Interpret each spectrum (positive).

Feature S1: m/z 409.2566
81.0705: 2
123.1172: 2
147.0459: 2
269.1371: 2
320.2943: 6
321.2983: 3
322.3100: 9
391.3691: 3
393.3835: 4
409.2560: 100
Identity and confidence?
By mass alone: 123.1172 C9H15+, 81.0705 C6H9+. No confident formula. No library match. Eluted at 4.6 min.

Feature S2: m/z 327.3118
81.0705: 5 [C6H9+]
98.9846: 18
109.1015: 5 [C8H13+]
114.1029: 18 [C5H12N3+]
267.2792: 12 [C17H35N2+ (loss of CH4N2O)]
268.2679: 32
269.2712: 7
310.2851: 19 [C18H36N3O+ (loss of NH3)]
311.2890: 4
327.3117: 100 [C18H39N4O+ (precursor)]
Best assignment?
Likely formula C18H38N4O ([M+H]+, ion C18H39N4O+). (p = 0.96). Eluted at 4.7 min.
Candidates for C18H38N4O [M+H]+, with the chance of each: 11% N-[4-(diaminomethylideneamino)butyl]tridecanamide, CCCCCCCCCCCCC(=O)NCCCCNC(=N)N (in silico); 89% not listed

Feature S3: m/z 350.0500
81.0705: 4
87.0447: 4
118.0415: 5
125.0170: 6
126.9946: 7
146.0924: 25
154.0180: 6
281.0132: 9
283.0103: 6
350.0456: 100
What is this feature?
By mass alone: 146.0924 C5H12N3O2+, 87.0447 C4H7O2+, 81.0705 C6H9+. No confident formula. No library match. Eluted at 4.7 min.

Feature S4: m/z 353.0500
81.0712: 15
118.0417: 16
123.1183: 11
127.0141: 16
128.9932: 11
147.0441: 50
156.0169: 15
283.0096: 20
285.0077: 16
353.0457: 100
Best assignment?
No confident formula. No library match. Eluted at 4.7 min.

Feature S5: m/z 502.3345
81.0713: 6
143.0332: 6
184.0732: 16
236.1490: 25 [C10H22NO5+]
340.2818: 29 [C18H39NNaO3+ (loss of C6H10O5)]
341.2862: 9
382.2924: 58 [C20H41NNaO4+ (loss of C4H8O4)]
383.2950: 15
466.3136: 14
502.3348: 100 [C24H49NNaO8+ (precursor)]
Best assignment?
Likely formula C24H49NO8 ([M+Na]+, ion C24H49NNaO8+). Another ion of the same compound would help confirm this. (p = 0.89). Eluted at 4.8 min.

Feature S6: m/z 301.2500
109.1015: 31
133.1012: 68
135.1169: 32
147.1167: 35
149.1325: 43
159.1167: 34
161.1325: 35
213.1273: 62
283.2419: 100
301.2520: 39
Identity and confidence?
By mass alone: 149.1325 C11H17+, 135.1169 C10H15+, 109.1015 C8H13+. No confident formula. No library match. Eluted at 4.8 min.

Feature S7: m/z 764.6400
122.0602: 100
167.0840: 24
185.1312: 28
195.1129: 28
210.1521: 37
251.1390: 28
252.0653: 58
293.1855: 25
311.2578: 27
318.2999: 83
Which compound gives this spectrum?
Ion formula probably C46H86NO7+. Eluted at 4.9 min.

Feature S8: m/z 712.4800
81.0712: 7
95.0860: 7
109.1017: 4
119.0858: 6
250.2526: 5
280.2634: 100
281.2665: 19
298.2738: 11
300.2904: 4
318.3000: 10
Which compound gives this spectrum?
By mass alone: 119.0858 C9H11+, 95.0860 C7H11+. No confident formula. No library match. Eluted at 4.9 min.

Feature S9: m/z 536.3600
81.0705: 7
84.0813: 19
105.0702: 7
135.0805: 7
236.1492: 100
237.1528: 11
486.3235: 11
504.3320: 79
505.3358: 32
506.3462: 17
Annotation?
By mass alone: 105.0702 C8H9+, 84.0813 C5H10N+, 81.0705 C6H9+. Often a marker: 84.0813 (lysine or pipecolate immonium); isomers are possible. No confident formula. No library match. Eluted at 4.9 min.

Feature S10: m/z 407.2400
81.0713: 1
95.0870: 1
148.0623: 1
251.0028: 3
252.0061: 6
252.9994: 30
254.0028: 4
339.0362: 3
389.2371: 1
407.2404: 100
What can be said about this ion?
Composition C21H36NaO6+; not identified further. Another ion of the same compound would help confirm this. Eluted at 5.0 min.

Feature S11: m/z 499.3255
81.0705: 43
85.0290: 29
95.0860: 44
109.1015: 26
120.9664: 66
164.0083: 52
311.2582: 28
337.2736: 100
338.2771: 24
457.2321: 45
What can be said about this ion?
Precursor loses C6H10O5 to 337.2736. By mass alone: 109.1015 C8H13+, 95.0860 C7H11+, 85.0290 C4H5O2+, 81.0705 C6H9+. No confident formula. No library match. Eluted at 5.0 min.

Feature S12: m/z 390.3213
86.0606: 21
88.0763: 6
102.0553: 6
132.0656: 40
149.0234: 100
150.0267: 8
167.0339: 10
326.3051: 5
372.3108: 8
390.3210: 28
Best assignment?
Ion formula probably C21H44NO5+. Eluted at 5.0 min.

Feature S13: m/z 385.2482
93.0704: 36 [C7H9+]
107.0495: 56 [C7H7O+]
107.0859: 100 [C8H11+]
115.0882: 30
131.0509: 23
135.1169: 82 [C10H15+]
173.0962: 32 [C12H13O+]
184.0604: 27
201.0903: 25
229.1586: 52 [C16H21O+ (loss of C7H12N2O2)]
Identity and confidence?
Ion formula probably C23H33N2O3+. (p = 0.64). Eluted at 5.0 min.

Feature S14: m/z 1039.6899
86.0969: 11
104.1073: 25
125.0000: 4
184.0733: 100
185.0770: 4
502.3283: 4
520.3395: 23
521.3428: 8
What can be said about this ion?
By mass alone: 104.1073 C5H14NO+, 86.0969 C5H12N+. Often a marker: 104.1073 (choline); isomers are possible. No confident formula. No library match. Eluted at 5.1 min.

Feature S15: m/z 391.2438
95.0859: 1
132.0656: 3
149.0233: 32 [C8H5O3+]
150.0266: 3
167.0338: 4 [C8H7O4+]
213.1275: 1
231.1380: 1
391.2453: 100 [C21H36NaO5+ (precursor)]
Identity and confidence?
Ion formula probably C21H36NaO5+. (p = 0.72). Eluted at 5.1 min.

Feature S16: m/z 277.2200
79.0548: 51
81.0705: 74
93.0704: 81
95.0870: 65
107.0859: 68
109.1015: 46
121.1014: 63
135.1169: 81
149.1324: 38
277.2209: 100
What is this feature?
No confident formula. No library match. Eluted at 5.1 min.

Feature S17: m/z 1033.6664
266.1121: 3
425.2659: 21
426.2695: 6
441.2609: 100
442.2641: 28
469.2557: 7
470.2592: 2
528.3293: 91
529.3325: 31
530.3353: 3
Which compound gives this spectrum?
Composition C58H94N2NaO12+; not identified further. Eluted at 5.1 min.

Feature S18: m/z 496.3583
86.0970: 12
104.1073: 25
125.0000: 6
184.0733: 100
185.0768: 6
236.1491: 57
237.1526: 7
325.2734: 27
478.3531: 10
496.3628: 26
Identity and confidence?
By mass alone: 104.1073 C5H14NO+, 86.0970 C5H12N+. Often a marker: 104.1073 (choline); isomers are possible. No confident formula. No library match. Eluted at 5.2 min.

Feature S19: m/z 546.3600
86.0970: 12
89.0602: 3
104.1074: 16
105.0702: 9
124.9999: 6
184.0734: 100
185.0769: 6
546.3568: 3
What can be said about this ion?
By mass alone: 105.0702 C8H9+, 104.1074 C5H14NO+, 86.0970 C5H12N+. Often a marker: 104.1074 (choline); isomers are possible. No confident formula. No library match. Eluted at 5.2 min.

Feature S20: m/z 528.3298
89.0602: 4
105.0703: 7 [C8H9+]
266.1124: 5
425.2659: 21 [C25H38NaO4+ (loss of C4H9NO2)]
426.2695: 7
441.2610: 100 [C25H38NaO5+ (loss of C4H9NO)]
442.2644: 35
443.2680: 5
469.2563: 7 [C26H38NaO6+ (loss of C3H9N)]
528.3298: 43 [C29H47NNaO6+ (precursor)]
Annotation?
Likely the lipid LDGTS 19:5 (C29H47NO6, [M+Na]+). Another ion of the same compound would help confirm this. (p = 0.73). Eluted at 5.2 min.

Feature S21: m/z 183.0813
95.0496: 5 [C6H7O+ (loss of C7H4)]
105.0339: 100 [C7H5O+ (loss of C6H6)]
106.0372: 9
113.9639: 2
183.0805: 20 [C13H11O+ (precursor)]
Which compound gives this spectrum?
Likely Benzophenone, O=C(c1ccccc1)c1ccccc1 or a close isomer (C13H10O, [M+H]+). Class: Benzene and substituted derivatives. (p = 0.76). Eluted at 5.2 min.
Candidates for C13H10O [M+H]+, with the chance of each: 46% Benzophenone, O=C(c1ccccc1)c1ccccc1; 54% not listed

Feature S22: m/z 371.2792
81.0705: 96 [C6H9+]
95.0860: 85 [C7H11+]
99.0809: 83 [C6H11O+]
107.0859: 37 [C8H11+]
109.1015: 57 [C8H13+]
135.1169: 42 [C10H15+]
147.1168: 66 [C11H15+]
261.2212: 48 [C18H29O+ (loss of C3H10O4)]
279.2317: 100 [C18H31O2+ (loss of C3H8O3)]
353.2685: 96 [C21H37O4+ (loss of H2O)]
Annotation?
Likely the lipid MG 18:2;O (C21H38O5, [M+H]+). (p = 0.71). Eluted at 5.3 min.

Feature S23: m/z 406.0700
251.0024: 100 [C13H9Cl2O+ (loss of C6H9N3O2)]
252.0058: 16
252.9993: 52
291.0335: 3
337.0391: 13 [C17H15Cl2O3+ (*CC1(c2ccc(Oc3ccc(Cl)cc3)cc2Cl)OCC(C)O1)]
338.0428: 3
339.0363: 8
406.0720: 18 [C19H18Cl2N3O3+ (precursor)]
Which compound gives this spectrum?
Likely Difenoconazole, CC1COC(Cn2cncn2)(c2ccc(Oc3ccc(Cl)cc3)cc2Cl)O1 (C19H17Cl2N3O3, [M+H]+). Class: Benzene and substituted derivatives. (p = 0.90). Eluted at 5.3 min.
Candidates for C19H17Cl2N3O3 [M+H]+, with the chance of each: 90% Difenoconazole, CC1COC(Cn2cncn2)(c2ccc(Oc3ccc(Cl)cc3)cc2Cl)O1; 10% not listed

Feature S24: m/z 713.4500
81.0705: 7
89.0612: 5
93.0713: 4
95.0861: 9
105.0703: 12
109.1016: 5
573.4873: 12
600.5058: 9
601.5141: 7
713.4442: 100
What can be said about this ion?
By mass alone: 109.1016 C8H13+, 105.0703 C8H9+, 95.0861 C7H11+, 81.0705 C6H9+. No confident formula. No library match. Eluted at 5.3 min.

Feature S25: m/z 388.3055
81.0705: 100 [C6H9+]
93.0704: 44 [C7H9+]
95.0860: 100 [C7H11+]
97.1016: 38 [C7H13+]
107.0859: 49 [C8H11+]
109.1015: 82 [C8H13+]
135.1169: 55 [C10H15+]
261.2212: 64 [C18H29O+ (loss of C3H13NO4)]
279.2316: 76 [C18H31O2+ (loss of C3H11NO3)]
353.2685: 84 [C21H37O4+ (loss of H2O + NH3)]
What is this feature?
Likely formula C21H38O5 ([M+NH4]+, ion C21H42NO5+). (p = 0.97). Eluted at 5.3 min.

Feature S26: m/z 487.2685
89.0602: 10
121.0649: 7 [C8H9O+]
123.0442: 23 [C7H7O2+]
133.0859: 7
149.0597: 8 [C9H9O2+]
161.0597: 11 [C10H9O2+]
235.1328: 100 [C14H19O3+]
236.1524: 32
237.1537: 8
468.3680: 9
Best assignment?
Tentatively Prasinic acid, CCCCCCCc1cc(OC(=O)c2c(O)cc(O)cc2CCCCCCC)cc(O)c1C(=O)O (C28H38O7, [M+H]+). Class: Depsides and depsidones. (p = 0.59). Eluted at 5.3 min.
Candidates for C28H38O7 [M+H]+, with the chance of each: 59% Prasinic acid, CCCCCCCc1cc(OC(=O)c2c(O)cc(O)cc2CCCCCCC)cc(O)c1C(=O)O; 41% not listed

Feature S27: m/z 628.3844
87.0446: 8 [C4H7O2+]
89.0603: 53
105.0703: 100 [C8H9+]
106.0736: 9
121.0650: 20 [C8H9O+]
133.0860: 37
147.0804: 16 [C10H11O+]
177.1122: 10
225.1274: 12 [C16H17O+]
269.1532: 6 [C18H21O2+]
What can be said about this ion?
Ion formula probably C36H54NO8+. (p = 0.78). Eluted at 5.3 min.

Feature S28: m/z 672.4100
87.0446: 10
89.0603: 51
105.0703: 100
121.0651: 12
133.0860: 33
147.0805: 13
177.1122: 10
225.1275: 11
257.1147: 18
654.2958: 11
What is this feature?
By mass alone: 121.0651 C8H9O+, 105.0703 C8H9+, 89.0603 C4H9O2+, 87.0446 C4H7O2+. Often a marker: 89.0603 (polyethylene glycol unit); isomers are possible. No confident formula. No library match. Eluted at 5.3 min.

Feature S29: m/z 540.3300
89.0603: 61 [C4H9O2+]
105.0703: 100 [C8H9+]
121.0650: 23 [C8H9O+]
133.0861: 47 [C6H13O3+]
147.0806: 9 [C10H11O+]
165.0910: 12 [C10H13O2+]
177.1121: 11 [C8H17O4+]
315.1803: 32 [C16H27O6+]
316.1841: 8
419.2438: 15
Identity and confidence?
Ion formula probably C25H51NO9P+. The call may need more than this one scan. (p = 0.56). Eluted at 5.4 min.

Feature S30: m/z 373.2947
81.0705: 87 [C6H9+]
83.0861: 51 [C6H11+]
95.0860: 95 [C7H11+]
97.1016: 52 [C7H13+]
109.1015: 57 [C8H13+]
155.1430: 40 [C10H19O+]
245.2263: 49 [C18H29+ (loss of C3H12O5)]
263.2368: 45 [C18H31O+ (loss of C3H10O4)]
355.2840: 100 [C21H39O4+ (loss of H2O)]
356.2865: 33
Identity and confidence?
Tentatively the lipid MG 18:1;O (C21H40O5, [M+H]+). (p = 0.69). Eluted at 5.4 min.

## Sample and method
Species: Zea mays
Acquired on: Q-Exactive
Sample: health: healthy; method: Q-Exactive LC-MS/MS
Study: 3D-Maize I
Repository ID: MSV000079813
